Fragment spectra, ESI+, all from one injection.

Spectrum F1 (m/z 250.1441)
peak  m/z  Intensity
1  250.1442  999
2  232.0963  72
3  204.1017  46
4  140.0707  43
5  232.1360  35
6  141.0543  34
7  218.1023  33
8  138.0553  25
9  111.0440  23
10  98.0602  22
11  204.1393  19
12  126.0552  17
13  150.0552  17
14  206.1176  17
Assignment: The ion is C14H20NO3+. Confidence 1.00. RT 98 s.
Peaks:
- 98.0602: C5H8NO+
- 111.0440: C6H7O2+
- 126.0552: C6H8NO2+
- 138.0553: C7H8NO2+
- 140.0707: C7H10NO2+
- 141.0543: C7H9O3+
- 150.0552: C8H8NO2+
- 204.1017: C12H14NO2+
- 204.1393: C13H18NO+
- 206.1176: C12H16NO2+
- 250.1442: C14H20NO3+ (precursor)

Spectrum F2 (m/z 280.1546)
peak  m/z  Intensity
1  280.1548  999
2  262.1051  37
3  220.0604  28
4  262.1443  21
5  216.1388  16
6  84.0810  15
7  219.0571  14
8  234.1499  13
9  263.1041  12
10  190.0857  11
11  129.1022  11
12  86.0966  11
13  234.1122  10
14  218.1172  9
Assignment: Ion formula probably C15H22NO4+. Confidence 0.76. RT 95 s.
Peaks:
- 84.0810: C5H10N+
- 86.0966: C5H12N+
- 190.0857: C11H12NO2+
- 216.1388: C14H18NO+
- 218.1172: C13H16NO2+
- 234.1122: C13H16NO3+
- 234.1499: C14H20NO2+
- 262.1443: C15H20NO3+
- 280.1548: C15H22NO4+ (precursor)

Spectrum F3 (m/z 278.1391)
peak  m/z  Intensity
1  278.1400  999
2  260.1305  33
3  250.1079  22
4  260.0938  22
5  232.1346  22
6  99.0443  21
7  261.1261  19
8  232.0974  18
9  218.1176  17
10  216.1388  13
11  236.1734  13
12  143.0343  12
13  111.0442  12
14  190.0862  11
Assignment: The ion is C15H20NO4+. Confidence 0.90. RT 96 s.
Peaks:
- 99.0443: C5H7O2+
- 111.0442: C6H7O2+
- 143.0343: C6H7O4+
- 190.0862: C11H12NO2+
- 216.1388: C14H18NO+
- 218.1176: C13H16NO2+
- 232.0974: C13H14NO3+
- 250.1079: C13H16NO4+
- 278.1400: C15H20NO4+ (precursor)

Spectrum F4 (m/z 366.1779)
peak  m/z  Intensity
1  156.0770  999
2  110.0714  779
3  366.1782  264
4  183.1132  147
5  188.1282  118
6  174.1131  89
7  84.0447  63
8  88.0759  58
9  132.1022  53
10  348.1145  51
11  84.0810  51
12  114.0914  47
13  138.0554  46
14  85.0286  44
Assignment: Ion formula probably C16H24N5O5+. Confidence 0.85. RT 86 s.
Peaks:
- 84.0447: C4H6NO+
- 84.0810: C5H10N+
- 85.0286: C4H5O2+
- 88.0759: C4H10NO+
- 110.0714: C5H8N3+
- 114.0914: C6H12NO+
- 132.1022: C6H14NO2+
- 138.0554: C7H8NO2+
- 156.0770: C6H10N3O2+
- 174.1131: C8H16NO3+
- 183.1132: C9H15N2O2+
- 188.1282: C9H18NO3+
- 366.1782: C16H24N5O5+ (precursor)

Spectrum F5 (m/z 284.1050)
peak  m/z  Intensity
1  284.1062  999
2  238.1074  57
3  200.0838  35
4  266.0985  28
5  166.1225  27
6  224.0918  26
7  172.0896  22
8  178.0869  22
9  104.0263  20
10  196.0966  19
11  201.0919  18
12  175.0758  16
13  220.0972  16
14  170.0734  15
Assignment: Likely calcium adduct ion: CaC11H20N2O4+. Confidence 0.59. RT 102 s.

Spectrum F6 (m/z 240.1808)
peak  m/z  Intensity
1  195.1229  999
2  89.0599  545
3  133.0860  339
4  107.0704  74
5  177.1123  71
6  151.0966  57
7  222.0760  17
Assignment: Likely 3,6,9,12-Tetraoxatetradecan-1-ol, CCOCCOCCOCCOCCO (C10H22O5, [M+NH4]+). Confidence 0.73. RT 107 s.
Chance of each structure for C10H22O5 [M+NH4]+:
- 73% 3,6,9,12-Tetraoxatetradecan-1-ol, CCOCCOCCOCCOCCO
- 27% other
Peaks:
- 89.0599: C4H9O2+
- 107.0704: C4H11O3+
- 151.0966: C6H15O4+
- 177.1123: C8H17O4+
- 195.1229: C8H19O5+

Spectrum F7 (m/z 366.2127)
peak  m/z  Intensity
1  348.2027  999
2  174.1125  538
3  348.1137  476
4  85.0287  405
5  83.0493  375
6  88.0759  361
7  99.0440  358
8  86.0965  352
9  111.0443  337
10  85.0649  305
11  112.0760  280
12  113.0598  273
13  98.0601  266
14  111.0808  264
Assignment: C16H32NO8+; most likely C16H31NO8 as [M+H]+. No structure assigned. Confidence 0.73. RT 94 s.
Peaks:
- 83.0493: C5H7O+
- 85.0287: C4H5O2+
- 85.0649: C5H9O+
- 86.0965: C5H12N+
- 88.0759: C4H10NO+
- 98.0601: C5H8NO+
- 99.0440: C5H7O2+
- 111.0443: C6H7O2+
- 111.0808: C7H11O+
- 112.0760: C6H10NO+
- 113.0598: C6H9O2+
- 174.1125: C8H16NO3+
- 348.2027: C16H30NO7+

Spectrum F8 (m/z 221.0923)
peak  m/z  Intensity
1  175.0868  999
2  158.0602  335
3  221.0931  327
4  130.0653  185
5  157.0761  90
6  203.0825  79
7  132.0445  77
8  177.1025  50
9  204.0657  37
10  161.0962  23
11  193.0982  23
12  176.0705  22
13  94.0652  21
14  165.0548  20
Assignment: Tentatively Oxindolylalanine, NC(CC1C(=O)Nc2ccccc21)C(=O)O (C11H12N2O3, [M+H]+). Confidence 0.64. RT 139 s.
Chance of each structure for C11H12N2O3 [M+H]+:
- 64% Oxindolylalanine, NC(CC1C(=O)Nc2ccccc21)C(=O)O
- 4% O=C(O)C1CC2c3ccccc3NOC2N1
- 4% 2-(3-amino-2-oxo-3,4-dihydro-1H-quinolin-4-yl)acetic acid, NC1C(=O)Nc2ccccc2C1CC(=O)O
- 3% O=C(O)C1CC2(O)c3ccccc3NC2N1
- 25% other
Peaks:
- 130.0653: C9H8N+
- 132.0445: C8H6NO+
- 157.0761: C10H9N2+
- 158.0602: C10H8NO+
- 175.0868: C10H11N2O+
- 177.1025: C10H13N2O+
- 203.0825: C11H11N2O2+
- 221.0931: C11H13N2O3+ (precursor)

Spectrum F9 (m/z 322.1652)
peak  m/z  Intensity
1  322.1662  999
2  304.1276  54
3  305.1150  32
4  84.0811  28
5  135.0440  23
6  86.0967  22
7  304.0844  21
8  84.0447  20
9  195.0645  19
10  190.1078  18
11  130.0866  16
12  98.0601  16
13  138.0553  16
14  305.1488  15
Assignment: The ion is C17H24NO5+. A better scan would help confirm this. Confidence 0.93. RT 92 s.
Peaks:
- 84.0447: C4H6NO+
- 84.0811: C5H10N+
- 86.0967: C5H12N+
- 98.0601: C5H8NO+
- 130.0866: C6H12NO2+
- 135.0440: C8H7O2+
- 138.0553: C7H8NO2+
- 190.1078: C8H16NO4+
- 195.0645: C10H11O4+
- 322.1662: C17H24NO5+ (precursor)

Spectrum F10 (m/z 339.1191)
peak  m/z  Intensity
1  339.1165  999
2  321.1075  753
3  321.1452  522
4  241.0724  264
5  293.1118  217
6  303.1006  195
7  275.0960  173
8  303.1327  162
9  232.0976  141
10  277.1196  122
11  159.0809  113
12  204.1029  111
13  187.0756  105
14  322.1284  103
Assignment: Neutral losses: H2O to 321.1075. RT 149 s.

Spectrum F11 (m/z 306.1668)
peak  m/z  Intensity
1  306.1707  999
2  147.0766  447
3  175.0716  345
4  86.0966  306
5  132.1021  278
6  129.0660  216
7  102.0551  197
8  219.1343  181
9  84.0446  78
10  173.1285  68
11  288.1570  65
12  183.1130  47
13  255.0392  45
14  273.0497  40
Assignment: Ranked ion formulas (unconfirmed): C12H24N3O6+, score 0.55. Top candidate: [M+H]+ of C12H23N3O6. If C12H24N3O6+: main product ions: 219.1343 C9H19N2O4+, 183.1130 C9H15N2O2+, 175.0716 C6H11N2O4+, 173.1285 C8H17N2O2+, 147.0766 C5H11N2O3+, 132.1021 C6H14NO2+, 129.0660 C5H9N2O2+, 102.0551 C4H8NO2+, 86.0966 C5H12N+, 84.0446 C4H6NO+. Neutral losses: H2O to 288.1570. RT 145 s.

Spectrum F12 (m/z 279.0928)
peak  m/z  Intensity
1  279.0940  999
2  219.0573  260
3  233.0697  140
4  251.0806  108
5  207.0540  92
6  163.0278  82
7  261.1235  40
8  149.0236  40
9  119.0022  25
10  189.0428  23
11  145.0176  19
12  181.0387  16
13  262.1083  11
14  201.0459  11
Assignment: Ion formula probably C18H16OP+. RT 109 s.

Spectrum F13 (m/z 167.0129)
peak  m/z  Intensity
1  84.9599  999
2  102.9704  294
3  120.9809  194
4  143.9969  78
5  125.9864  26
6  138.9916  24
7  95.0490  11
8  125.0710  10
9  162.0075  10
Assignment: Reads as inorganic or metal-containing ion. Confidence 0.80. RT 136 s.

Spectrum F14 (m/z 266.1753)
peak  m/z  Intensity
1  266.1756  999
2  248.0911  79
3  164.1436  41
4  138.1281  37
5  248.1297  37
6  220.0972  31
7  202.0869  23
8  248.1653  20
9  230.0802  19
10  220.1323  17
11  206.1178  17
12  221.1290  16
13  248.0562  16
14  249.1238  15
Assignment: The ion is C15H24NO3+. A better scan would help confirm this. RT 137 s.

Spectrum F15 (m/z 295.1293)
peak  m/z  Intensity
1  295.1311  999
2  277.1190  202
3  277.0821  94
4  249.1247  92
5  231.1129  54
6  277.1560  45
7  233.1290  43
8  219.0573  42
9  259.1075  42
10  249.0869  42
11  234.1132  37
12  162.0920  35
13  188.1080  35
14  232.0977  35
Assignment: Neutral losses: H2O to 277.1190, 2 H2O to 259.1075, CH2O2 to 249.1247, CH2O2 + H2O to 231.1129. RT 97 s.

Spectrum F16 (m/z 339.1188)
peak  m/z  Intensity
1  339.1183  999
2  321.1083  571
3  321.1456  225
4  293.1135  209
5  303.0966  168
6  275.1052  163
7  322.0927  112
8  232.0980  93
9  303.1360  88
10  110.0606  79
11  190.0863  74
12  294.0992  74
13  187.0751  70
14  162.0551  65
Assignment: C15H19N2O7+; most likely C15H18N2O7 as [M+H]+. No structure assigned. Confidence 0.85. RT 100 s.
Peaks:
- 110.0606: C6H8NO+
- 162.0551: C9H8NO2+
- 187.0751: C12H11O2+
- 190.0863: C11H12NO2+
- 232.0980: C13H14NO3+
- 293.1135: C14H17N2O5+
- 321.1083: C15H17N2O6+
- 322.0927: C15H16NO7+
- 339.1183: C15H19N2O7+ (precursor)

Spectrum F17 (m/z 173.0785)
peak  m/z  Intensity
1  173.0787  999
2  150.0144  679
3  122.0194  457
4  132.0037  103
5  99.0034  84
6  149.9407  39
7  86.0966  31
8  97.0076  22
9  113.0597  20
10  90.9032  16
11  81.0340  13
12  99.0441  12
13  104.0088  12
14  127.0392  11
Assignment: Ion formula probably C6H14NaO4+. Some main peaks are unassigned, so the spectrum may be mixed. RT 82 s.

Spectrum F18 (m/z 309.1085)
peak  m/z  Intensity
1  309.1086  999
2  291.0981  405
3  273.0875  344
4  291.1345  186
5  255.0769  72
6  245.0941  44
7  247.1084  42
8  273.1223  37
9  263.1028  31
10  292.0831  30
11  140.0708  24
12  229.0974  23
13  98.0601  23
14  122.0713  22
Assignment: C14H17N2O6+; most likely C14H16N2O6 as [M+H]+. No structure assigned. Confidence 0.87. RT 96 s.
Peaks:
- 98.0601: C5H8NO+
- 140.0708: C7H10NO2+
- 229.0974: C13H13N2O2+
- 247.1084: C13H15N2O3+
- 255.0769: C14H11N2O3+
- 263.1028: C13H15N2O4+
- 273.0875: C14H13N2O4+
- 291.0981: C14H15N2O5+
- 309.1086: C14H17N2O6+ (precursor)

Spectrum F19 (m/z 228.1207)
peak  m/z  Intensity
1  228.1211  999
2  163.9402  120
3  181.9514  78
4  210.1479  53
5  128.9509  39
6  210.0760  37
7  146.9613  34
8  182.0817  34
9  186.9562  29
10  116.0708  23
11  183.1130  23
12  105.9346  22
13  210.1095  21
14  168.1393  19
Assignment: The ion is C9H19NNaO4+. Another ion of the same compound would help confirm this. RT 122 s.

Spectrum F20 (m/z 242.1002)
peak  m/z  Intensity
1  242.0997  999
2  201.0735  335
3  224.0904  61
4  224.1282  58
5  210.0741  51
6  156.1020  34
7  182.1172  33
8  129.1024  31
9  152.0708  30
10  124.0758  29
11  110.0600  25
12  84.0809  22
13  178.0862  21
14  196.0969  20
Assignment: Ion formula probably C9H17NNaO5+. A better scan would help confirm this. Confidence 0.75. RT 80 s.
Peaks:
- 84.0809: C5H10N+
- 110.0600: C6H8NO+
- 124.0758: C7H10NO+
- 152.0708: C8H10NO2+
- 156.1020: C8H14NO2+
- 201.0735: C7H14NaO5+
- 210.0741: C8H13NNaO4+
- 224.0904: C9H15NNaO4+
- 242.0997: C9H17NNaO5+ (precursor)

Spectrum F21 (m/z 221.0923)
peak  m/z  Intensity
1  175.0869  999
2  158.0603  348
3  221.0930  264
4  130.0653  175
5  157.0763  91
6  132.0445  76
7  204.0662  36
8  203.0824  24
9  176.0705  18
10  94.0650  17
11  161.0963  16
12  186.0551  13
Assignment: Tentatively Oxindolylalanine, NC(CC1C(=O)Nc2ccccc21)C(=O)O (C11H12N2O3, [M+H]+). Confidence 0.64. RT 118 s.
Chance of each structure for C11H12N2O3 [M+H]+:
- 64% Oxindolylalanine, NC(CC1C(=O)Nc2ccccc21)C(=O)O
- 4% O=C(O)C1CC2c3ccccc3NOC2N1
- 4% 2-(3-amino-2-oxo-3,4-dihydro-1H-quinolin-4-yl)acetic acid, NC1C(=O)Nc2ccccc2C1CC(=O)O
- 3% O=C(O)C1CC2(O)c3ccccc3NC2N1
- 25% other
Peaks:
- 130.0653: C9H8N+
- 132.0445: C8H6NO+
- 157.0763: C10H9N2+
- 158.0603: C10H8NO+
- 175.0869: C10H11N2O+
- 221.0930: C11H13N2O3+ (precursor)

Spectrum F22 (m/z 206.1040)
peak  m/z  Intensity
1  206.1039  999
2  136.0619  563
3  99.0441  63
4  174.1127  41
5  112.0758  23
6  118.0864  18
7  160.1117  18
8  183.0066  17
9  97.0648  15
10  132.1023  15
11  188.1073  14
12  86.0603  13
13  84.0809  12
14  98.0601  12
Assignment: Ion formula probably C9H12N5O+. Another ion of the same compound would help confirm this. Confidence 0.62. RT 90 s.
Peaks:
- 112.0758: C6H10NO+
- 136.0619: C5H6N5+
- 206.1039: C9H12N5O+ (precursor)

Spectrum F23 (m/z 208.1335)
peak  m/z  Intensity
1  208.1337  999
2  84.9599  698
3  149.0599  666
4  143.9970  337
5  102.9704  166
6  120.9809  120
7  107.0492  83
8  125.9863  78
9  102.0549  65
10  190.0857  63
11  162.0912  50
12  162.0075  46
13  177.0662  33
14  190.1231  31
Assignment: The ion is C12H18NO2+. A better scan would help confirm this. RT 101 s.

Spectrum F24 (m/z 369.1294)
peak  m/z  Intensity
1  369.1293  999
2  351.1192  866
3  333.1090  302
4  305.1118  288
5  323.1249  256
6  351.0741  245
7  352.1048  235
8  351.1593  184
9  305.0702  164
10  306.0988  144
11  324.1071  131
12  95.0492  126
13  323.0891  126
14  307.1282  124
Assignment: The ion is C16H21N2O8+. A better scan would help confirm this. Confidence 0.92. RT 99 s.
Peaks:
- 95.0492: C6H7O+
- 305.1118: C12H19NO8+•
- 323.1249: C15H19N2O6+
- 333.1090: C16H17N2O6+
- 351.1192: C16H19N2O7+
- 369.1293: C16H21N2O8+ (precursor)

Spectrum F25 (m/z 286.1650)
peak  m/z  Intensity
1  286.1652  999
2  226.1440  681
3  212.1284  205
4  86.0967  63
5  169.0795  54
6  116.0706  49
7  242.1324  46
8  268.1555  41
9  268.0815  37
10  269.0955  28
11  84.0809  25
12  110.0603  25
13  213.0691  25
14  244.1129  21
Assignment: Ion formula probably C14H24NO5+. Confidence 0.72. RT 97 s.
Peaks:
- 86.0967: C5H12N+
- 116.0706: C5H10NO2+
- 212.1284: C11H18NO3+
- 226.1440: C12H20NO3+
- 268.1555: C14H22NO4+
- 286.1652: C14H24NO5+ (precursor)

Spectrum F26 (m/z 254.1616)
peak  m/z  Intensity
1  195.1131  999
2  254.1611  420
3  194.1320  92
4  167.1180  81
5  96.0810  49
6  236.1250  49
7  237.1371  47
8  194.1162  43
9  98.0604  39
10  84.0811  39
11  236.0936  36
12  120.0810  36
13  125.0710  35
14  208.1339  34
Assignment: Tentatively Verpacamide A, NC(N)=NCCCC1NC(=O)C2CCCN2C1=O or a related isomer (C11H19N5O2, [M+H]+). Confidence 0.57. RT 88 s.
Chance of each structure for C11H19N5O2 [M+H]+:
- 57% Verpacamide A, NC(N)=NCCCC1NC(=O)C2CCCN2C1=O
- 43% other
Peaks:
- 96.0810: C6H10N+
- 167.1180: C9H15N2O+
- 195.1131: C10H15N2O2+
- 254.1611: C11H20N5O2+ (precursor)

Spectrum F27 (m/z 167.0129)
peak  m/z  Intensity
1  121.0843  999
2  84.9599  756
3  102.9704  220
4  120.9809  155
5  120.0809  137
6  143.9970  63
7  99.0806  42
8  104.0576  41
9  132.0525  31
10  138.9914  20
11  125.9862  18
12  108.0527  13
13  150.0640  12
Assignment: Reads as inorganic or metal-containing ion. A better scan would help confirm this. Confidence 0.78. RT 104 s.

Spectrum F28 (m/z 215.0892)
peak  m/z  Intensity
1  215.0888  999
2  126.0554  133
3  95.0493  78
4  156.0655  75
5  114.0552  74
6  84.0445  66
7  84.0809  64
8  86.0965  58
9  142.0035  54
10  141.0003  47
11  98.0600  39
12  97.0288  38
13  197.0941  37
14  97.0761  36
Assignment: Small ions: 156.0655 C7H10NO3+, 98.0600 C5H8NO+, 97.0761 C5H9N2+, 84.0809 C5H10N+, 84.0445 C4H6NO+. RT 81 s.

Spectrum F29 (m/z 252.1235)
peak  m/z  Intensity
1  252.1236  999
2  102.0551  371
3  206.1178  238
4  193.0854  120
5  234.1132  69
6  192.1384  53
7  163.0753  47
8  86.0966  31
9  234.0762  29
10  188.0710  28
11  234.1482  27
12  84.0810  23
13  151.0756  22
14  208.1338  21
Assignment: C13H18NO4+; most likely C13H17NO4 as [M+H]+. No structure assigned. Confidence 0.85. RT 89 s.
Peaks:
- 84.0810: C5H10N+
- 86.0966: C5H12N+
- 102.0551: C4H8NO2+
- 151.0756: C9H11O2+
- 163.0753: C10H11O2+
- 188.0710: C11H10NO2+
- 193.0854: C11H13O3+
- 206.1178: C12H16NO2+
- 208.1338: C12H18NO2+
- 234.1132: C13H16NO3+
- 252.1236: C13H18NO4+ (precursor)

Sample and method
Source given for the study: environmental samples
MS platform: Q Exactive
Material: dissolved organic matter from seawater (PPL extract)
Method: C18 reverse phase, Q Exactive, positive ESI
Extract: solid phase extraction (PPL), methanol
Title: Lab ETNP 2017 and 2018
